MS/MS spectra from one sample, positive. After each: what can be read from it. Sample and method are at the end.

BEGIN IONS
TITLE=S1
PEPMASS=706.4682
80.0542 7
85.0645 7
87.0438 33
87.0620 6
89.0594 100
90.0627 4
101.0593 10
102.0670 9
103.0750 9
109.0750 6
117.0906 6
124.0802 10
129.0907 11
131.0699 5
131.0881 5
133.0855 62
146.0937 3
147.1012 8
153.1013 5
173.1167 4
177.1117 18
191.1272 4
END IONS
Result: Small ions: 147.1012 C7H15O3+, 131.0699 C6H11O3+, 129.0907 C7H13O2+, 117.0906 C6H13O2+, 103.0750 C5H11O2+, 101.0593 C5H9O2+, 89.0594 C4H9O2+, 87.0438 C4H7O2+, 85.0645 C5H9O+. Commonly read as 89.0594 (polyethylene glycol unit), though other structures fit. No formula scored well. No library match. RT 32.8 min.

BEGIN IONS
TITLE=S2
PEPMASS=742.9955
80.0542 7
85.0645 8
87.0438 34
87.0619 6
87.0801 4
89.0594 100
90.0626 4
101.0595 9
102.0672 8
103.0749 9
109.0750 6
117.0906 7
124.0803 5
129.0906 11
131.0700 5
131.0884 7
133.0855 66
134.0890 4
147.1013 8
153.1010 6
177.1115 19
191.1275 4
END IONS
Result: Small ions: 147.1013 C7H15O3+, 129.0906 C7H13O2+, 117.0906 C6H13O2+, 103.0749 C5H11O2+, 101.0595 C5H9O2+, 89.0594 C4H9O2+, 87.0438 C4H7O2+, 85.0645 C5H9O+. Commonly read as 89.0594 (polyethylene glycol unit), though other structures fit. No formula scored well. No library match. RT 32.8 min.

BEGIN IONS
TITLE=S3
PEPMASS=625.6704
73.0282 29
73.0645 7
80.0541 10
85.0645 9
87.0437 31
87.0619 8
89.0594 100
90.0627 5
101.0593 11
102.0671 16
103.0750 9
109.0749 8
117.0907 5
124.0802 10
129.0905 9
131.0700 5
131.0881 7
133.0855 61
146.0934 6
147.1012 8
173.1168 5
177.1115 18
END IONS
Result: Small ions: 147.1012 C7H15O3+, 129.0905 C7H13O2+, 117.0907 C6H13O2+, 103.0750 C5H11O2+, 101.0593 C5H9O2+, 89.0594 C4H9O2+, 87.0437 C4H7O2+, 85.0645 C5H9O+, 73.0645 C4H9O+, 73.0282 C3H5O2+. Commonly read as 89.0594 (polyethylene glycol unit), though other structures fit. No formula scored well. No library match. RT 32.8 min.

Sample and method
Species: Archangium primigenium
Mass spectrometer: Orbitrap Fusion
Method: Orbitrap Fusion
Dataset: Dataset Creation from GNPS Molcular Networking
Tags: Archangium
